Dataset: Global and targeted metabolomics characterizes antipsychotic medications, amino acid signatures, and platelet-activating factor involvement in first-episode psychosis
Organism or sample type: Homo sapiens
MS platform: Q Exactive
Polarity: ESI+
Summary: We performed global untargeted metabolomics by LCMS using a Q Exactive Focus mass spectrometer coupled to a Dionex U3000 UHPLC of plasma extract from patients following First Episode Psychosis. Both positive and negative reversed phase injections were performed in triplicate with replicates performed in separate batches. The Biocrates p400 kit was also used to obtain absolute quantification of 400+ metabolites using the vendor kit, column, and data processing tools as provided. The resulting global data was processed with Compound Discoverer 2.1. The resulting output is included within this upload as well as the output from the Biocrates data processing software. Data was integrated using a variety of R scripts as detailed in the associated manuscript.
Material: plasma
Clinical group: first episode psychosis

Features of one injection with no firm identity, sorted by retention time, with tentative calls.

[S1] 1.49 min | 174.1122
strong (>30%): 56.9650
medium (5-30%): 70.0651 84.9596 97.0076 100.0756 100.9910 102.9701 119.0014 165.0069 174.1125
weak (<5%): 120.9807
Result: Ion formula C8H16NO3+; adduct and structure open. A better scan would help confirm this. Much of the strong signal is not assigned to this ion.

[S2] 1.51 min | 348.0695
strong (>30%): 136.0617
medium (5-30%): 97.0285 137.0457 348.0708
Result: [M+H]+ of C10H14N5O7P, probably adenosine 5'-monophosphate, Nc1ncnc2c1ncn2C1OC(COP(=O)(O)O)C(O)C1O.
Chance of each structure for C10H14N5O7P [M+H]+: adenosine 5'-monophosphate, Nc1ncnc2c1ncn2C1OC(COP(=O)(O)O)C(O)C1O: 0.76 | 2'-Adenylic acid, Nc1ncnc2c1ncn2C1OC(CO)C(O)C1OP(=O)(O)O: 0.04 | 3'-AMP, Nc1ncnc2c1ncn2C1OC(CO)C(OP(=O)(O)O)C1O: 0.03 | something else: 0.17
Peak assignments: m/z 348.0708 C10H15N5O7P+ (precursor) | m/z 137.0457 C5H5N4O+ | m/z 136.0617 C5H6N5+ protonated adenine | m/z 97.0285 C5H5O2+

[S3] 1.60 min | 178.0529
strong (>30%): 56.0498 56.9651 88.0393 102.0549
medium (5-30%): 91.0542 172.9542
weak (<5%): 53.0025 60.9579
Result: Ion formula C6H12NO3S+; adduct and structure open. Class: Carboxylic acids and derivatives.
Chance of each structure for C6H12NO3S [M]+: C[S+](C=O)CCC(N)C(=O)O (in silico): 0.16 | something else: 0.84
Peak assignments: m/z 102.0549 C4H8NO2+ | m/z 88.0393 C3H6NO2+ | m/z 56.0498 C3H6N+ | m/z 53.0025 C3HO+

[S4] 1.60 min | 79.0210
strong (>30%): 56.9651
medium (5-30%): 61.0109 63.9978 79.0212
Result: Ion formula C2H7OS+; adduct and structure open. Much of the strong signal is not assigned to this ion.

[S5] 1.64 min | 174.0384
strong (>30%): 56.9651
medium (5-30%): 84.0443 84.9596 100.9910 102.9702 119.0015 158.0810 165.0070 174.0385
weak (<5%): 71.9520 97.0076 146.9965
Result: Ion formula C5H5N5NaO+; adduct and structure open. Another ion of the same compound would help confirm this. Much of the strong signal is not assigned to this ion.

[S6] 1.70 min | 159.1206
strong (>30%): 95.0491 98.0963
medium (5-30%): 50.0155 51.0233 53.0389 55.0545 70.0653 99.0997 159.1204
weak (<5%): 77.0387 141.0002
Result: Ion formula C8H16NO2+; adduct and structure open. What was isolated is the M+1 isotope of that ion.

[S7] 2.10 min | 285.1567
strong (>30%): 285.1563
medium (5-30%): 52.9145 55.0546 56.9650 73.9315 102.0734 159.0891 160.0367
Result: Likely formula C15H22N2O2 ([M+Na]+, ion C15H22N2NaO2+).

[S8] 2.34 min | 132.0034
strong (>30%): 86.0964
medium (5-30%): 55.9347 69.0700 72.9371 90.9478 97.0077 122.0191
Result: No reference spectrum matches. No confident formula.

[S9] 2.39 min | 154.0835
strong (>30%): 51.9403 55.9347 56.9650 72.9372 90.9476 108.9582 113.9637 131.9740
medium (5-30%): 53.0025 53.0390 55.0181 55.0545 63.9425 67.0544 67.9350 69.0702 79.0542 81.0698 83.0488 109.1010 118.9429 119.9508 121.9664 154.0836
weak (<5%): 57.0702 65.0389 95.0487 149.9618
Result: Ion formula C6H13NNaO2+; adduct and structure open. Another ion of the same compound would help confirm this. Much of the strong signal is not assigned to this ion.

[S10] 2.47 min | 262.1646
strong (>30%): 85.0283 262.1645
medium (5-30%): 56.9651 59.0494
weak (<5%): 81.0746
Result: Tentative composition C12H24NO5+.
Peak assignments: m/z 262.1645 C12H24NO5+ (precursor) | m/z 85.0283 C4H5O2+ | m/z 59.0494 C3H7O+

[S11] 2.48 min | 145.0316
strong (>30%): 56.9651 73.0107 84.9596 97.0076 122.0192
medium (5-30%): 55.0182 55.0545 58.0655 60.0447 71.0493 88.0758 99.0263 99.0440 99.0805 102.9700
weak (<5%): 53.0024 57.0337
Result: Ion formula C6H9O2S+; adduct and structure open. Another ion of the same compound would help confirm this. Much of the strong signal is not assigned to this ion.

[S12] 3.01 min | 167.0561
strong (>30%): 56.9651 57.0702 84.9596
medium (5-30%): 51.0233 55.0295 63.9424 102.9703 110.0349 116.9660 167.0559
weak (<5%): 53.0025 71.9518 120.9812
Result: Likely formula C6H6N4O2 ([M+H]+, ion C6H7N4O2+). Much of the strong signal is not assigned to this ion.

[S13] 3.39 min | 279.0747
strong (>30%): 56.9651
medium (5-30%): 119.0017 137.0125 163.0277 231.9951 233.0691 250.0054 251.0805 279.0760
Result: Likely calcium adduct ion: CaC9H19O7+.

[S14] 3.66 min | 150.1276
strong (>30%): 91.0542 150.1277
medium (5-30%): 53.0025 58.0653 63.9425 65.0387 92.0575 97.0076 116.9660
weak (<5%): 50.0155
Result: [M]+ of C10H16N; best candidate, uncertain: Benzyltrimethylammonium, C[N+](C)(C)Cc1ccccc1.
Chance of each structure for C10H16N [M]+: Benzyltrimethylammonium, C[N+](C)(C)Cc1ccccc1: 0.61 | something else: 0.39
Peak assignments: m/z 150.1277 C10H16N+ (precursor) | m/z 91.0542 C7H7+ | m/z 65.0387 C5H5+ | m/z 58.0653 C3H8N+

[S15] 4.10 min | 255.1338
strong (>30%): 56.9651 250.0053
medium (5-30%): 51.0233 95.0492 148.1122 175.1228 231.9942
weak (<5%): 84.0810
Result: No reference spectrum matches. No confident formula. By mass alone: 148.1122 C10H14N+, 95.0492 C6H7O+, 51.0233 C4H3+.

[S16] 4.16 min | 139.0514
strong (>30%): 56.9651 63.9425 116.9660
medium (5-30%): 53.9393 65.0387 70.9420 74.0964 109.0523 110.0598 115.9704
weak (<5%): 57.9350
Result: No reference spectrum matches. No confident formula. By mass alone: 65.0387 C5H5+.

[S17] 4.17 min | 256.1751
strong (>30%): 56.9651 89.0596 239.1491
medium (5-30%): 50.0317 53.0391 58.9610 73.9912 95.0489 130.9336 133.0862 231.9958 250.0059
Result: Ion formula C10H26NO6+; adduct and structure open. Much of the strong signal is not assigned to this ion.

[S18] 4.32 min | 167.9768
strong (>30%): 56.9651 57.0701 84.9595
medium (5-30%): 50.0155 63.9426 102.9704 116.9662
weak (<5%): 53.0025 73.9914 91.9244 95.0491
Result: Likely inorganic or metal-containing ion.

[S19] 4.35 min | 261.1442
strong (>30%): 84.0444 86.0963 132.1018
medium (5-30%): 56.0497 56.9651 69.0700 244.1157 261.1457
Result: [M+H]+ of C11H20N2O5; a weak lead is gamma-Glutamylleucine, CC(C)CC(NC(=O)CCC(N)C(=O)O)C(=O)O or something close to it.
Chance of each structure for C11H20N2O5 [M+H]+: gamma-Glutamylleucine, CC(C)CC(NC(=O)CCC(N)C(=O)O)C(=O)O: 0.57 | gamma-Glu-Ile, CCC(C)C(NC(=O)CCC(N)C(=O)O)C(=O)O: 0.15 | 2-[[(4S)-4-amino-4-carboxybutanoyl]amino]hexanoic acid, CCCCC(NC(=O)CCC(N)C(=O)O)C(=O)O: 0.08 | something else: 0.20
Peak assignments: m/z 261.1457 C11H21N2O5+ (precursor) | m/z 132.1018 C6H14NO2+ | m/z 86.0963 C5H12N+ | m/z 84.0444 C4H6NO+ | m/z 69.0700 C5H9+ | m/z 56.0497 C3H6N+
